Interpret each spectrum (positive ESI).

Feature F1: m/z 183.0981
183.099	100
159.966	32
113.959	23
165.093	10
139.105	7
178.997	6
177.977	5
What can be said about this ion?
Likely inorganic or metal-containing ion. This scan alone may not settle the call. Observed at 1.4 min.

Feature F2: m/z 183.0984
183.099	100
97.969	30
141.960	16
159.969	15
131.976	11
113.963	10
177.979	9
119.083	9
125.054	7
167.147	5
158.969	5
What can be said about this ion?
Likely inorganic or metal-containing ion. Observed at 1.4 min.

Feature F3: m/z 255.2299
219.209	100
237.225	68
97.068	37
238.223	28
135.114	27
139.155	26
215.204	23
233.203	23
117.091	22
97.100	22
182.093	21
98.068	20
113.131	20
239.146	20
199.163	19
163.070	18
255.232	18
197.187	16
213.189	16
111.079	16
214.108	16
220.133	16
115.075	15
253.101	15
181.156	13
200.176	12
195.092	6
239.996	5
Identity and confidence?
Ion formula probably C16H31O2+. Much of the strong signal is not assigned to this ion. Observed at 1.5 min.

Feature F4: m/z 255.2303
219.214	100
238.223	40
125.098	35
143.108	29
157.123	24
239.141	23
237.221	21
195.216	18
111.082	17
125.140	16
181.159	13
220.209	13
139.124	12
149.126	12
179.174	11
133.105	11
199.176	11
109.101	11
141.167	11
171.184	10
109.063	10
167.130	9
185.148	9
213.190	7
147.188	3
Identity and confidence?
Likely formula C16H30O2 ([M+H]+, ion C16H31O2+). Much of the strong signal is not assigned to this ion. Observed at 1.5 min.

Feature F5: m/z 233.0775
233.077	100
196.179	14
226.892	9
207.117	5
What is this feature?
Ion formula probably C11H14NaO4+. This scan alone may not settle the call. Observed at 1.5 min.

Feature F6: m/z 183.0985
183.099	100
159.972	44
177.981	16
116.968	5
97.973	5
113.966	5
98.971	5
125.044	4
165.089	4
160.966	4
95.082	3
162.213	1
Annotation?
Likely inorganic or metal-containing ion. This scan alone may not settle the call. Observed at 1.5 min.

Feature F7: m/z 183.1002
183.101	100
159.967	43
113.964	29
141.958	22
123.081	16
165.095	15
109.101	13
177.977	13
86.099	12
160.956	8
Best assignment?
Likely inorganic or metal-containing ion. Observed at 1.6 min.

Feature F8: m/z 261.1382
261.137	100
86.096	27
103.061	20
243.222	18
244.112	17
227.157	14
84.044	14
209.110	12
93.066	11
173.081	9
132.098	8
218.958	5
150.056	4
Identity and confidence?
Mass differences fit NH3 to 244.112. Fragments with one fitting formula: 86.096 C5H12N+, 84.044 C4H6NO+. Often a marker: 86.096 (leucine or isoleucine immonium), 84.044 (glutamate or glutamine fragment); isomers are possible. No confident formula. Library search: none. Observed at 1.6 min.

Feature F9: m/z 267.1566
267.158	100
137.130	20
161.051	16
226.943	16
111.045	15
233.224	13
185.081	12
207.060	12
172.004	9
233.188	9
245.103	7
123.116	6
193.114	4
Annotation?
Ion formula probably C15H23O4+. This scan alone may not settle the call. Observed at 1.7 min.

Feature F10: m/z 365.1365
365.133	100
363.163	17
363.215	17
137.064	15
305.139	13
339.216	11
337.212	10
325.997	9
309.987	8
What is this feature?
Ion formula C20H22NaO5+; adduct and structure open. This ion alone may not settle the call. Observed at 1.7 min.

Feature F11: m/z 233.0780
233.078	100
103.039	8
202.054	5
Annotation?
Ion formula probably C11H14NaO4+. This scan alone may not settle the call. Observed at 1.8 min.
Peaks:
m/z 103.039 C4H7O3+
m/z 233.078 precursor

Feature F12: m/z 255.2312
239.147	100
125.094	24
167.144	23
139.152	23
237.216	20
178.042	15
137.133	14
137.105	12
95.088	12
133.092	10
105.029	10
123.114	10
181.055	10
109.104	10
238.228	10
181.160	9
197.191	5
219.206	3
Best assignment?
Likely formula C16H30O2 ([M+H]+, ion C16H31O2+). Much of the strong signal is not assigned to this ion. Observed at 1.8 min.

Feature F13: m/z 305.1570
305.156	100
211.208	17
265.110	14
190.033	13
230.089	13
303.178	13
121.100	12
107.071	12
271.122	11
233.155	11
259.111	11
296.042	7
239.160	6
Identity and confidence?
Ion formula probably C12H26NaO7+. This ion alone may not settle the call. Observed at 1.8 min.

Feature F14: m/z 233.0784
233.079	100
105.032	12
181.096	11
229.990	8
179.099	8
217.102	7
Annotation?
Ion formula probably C11H14NaO4+. Observed at 1.9 min.

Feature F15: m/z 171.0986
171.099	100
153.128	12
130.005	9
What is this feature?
Ion formula probably C7H16NaO3+. This scan alone may not settle the call. Observed at 1.9 min.

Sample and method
Organism: Homo sapiens
Instrument: maXis
Preparation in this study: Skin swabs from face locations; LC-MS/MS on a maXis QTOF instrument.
Material: facial skin swab
Time: day 1, 24 hours after first use
Treatment: Colgate facial cleanser
Study: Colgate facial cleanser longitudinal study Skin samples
Tags: Facial cleanser, skin, temporal
